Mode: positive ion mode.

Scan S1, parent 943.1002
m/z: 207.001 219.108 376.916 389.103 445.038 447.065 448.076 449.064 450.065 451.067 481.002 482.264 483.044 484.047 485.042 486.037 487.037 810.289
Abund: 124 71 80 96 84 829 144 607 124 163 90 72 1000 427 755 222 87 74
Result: Tentative composition C40H46Cl6N4NaO4S2+. Eluted at 6.8 min.

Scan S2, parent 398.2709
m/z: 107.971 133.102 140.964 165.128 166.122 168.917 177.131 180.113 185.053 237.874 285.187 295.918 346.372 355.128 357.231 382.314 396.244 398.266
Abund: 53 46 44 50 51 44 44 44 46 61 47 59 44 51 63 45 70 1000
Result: Tentative composition C23H37NNaO3+. Another ion of the same compound would help confirm this. Eluted at 5.3 min.

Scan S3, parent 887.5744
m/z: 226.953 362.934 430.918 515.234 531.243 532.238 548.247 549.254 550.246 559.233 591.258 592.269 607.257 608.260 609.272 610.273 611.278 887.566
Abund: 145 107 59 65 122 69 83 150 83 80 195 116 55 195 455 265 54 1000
label: - - - - - - [C35H34NO5+] [C33H33N4O4+] - [C34H31N4O4+] [C35H35N4O5+] [C37H38NO6+] [C35H35N4O6+] - [C35H37N4O6+] - - [precursor]
Result: Tentative composition C55H75N4O6+. Eluted at 10.9 min.
Ranked candidates for C55H74N4O6 [M+H]+: Bacteriochlorophyll B, CC=C1c2cc3[nH]c4c(c3C)C(=O)C(C(=O)OC)c4c3nc(cc4[nH]c(cc(n2)C1C)c(C(C)=O)c4C)C(C)C3CCC(=O)OCC=C(C)CCCC(C)CCCC(C)CCCC(C)C (0.19); C=Cc1c2[nH]c(c1C)C=C1NC(=C3c4[nH]c(c(C)c4C(=O)C3C(=O)OC)C=c3[nH]c(c(C=O)c3CC)=C2)C(CCC(=O)OCC=C(C)CCCC(C)CCCC(C)CCCC(C)C)C1C (0.04); C=Cc1c(=CO)c2cc3nc(c4c5nc(cc6[nH]c(cc1[nH]2)c(C)c6CC)=C(C)C5=C(O)C4C(=O)OC)C(CCC(=O)OCC=C(C)CCCC(C)CCCC(C)CCCC(C)C)C3C (0.04); other (0.73)

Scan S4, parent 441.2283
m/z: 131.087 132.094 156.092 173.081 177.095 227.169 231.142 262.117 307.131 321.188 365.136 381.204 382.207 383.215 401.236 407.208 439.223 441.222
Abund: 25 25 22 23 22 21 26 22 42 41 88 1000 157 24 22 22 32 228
label: - - - - - - - - [C18H20NaO3+] [C22H25O2+] - [C22H30NaO4+ (loss of C2H4O2)] - - - - - [precursor]
Result: Tentative composition C24H34NaO6+. Eluted at 5.5 min.

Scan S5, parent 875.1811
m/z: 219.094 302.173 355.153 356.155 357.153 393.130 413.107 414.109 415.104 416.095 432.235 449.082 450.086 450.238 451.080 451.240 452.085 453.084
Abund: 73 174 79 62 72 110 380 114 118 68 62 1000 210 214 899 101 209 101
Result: Tentative composition C40H48Cl4N4NaO4S2+. Another ion of the same compound would help confirm this. Eluted at 5.6 min.

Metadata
Sample origin: Cyanobacteria
Instrument: maXis
Preparation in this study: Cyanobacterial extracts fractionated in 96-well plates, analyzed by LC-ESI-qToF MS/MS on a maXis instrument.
Run details: method: LC-ESI-qToF MS/MS, maXis
Project: Cyanobacteria
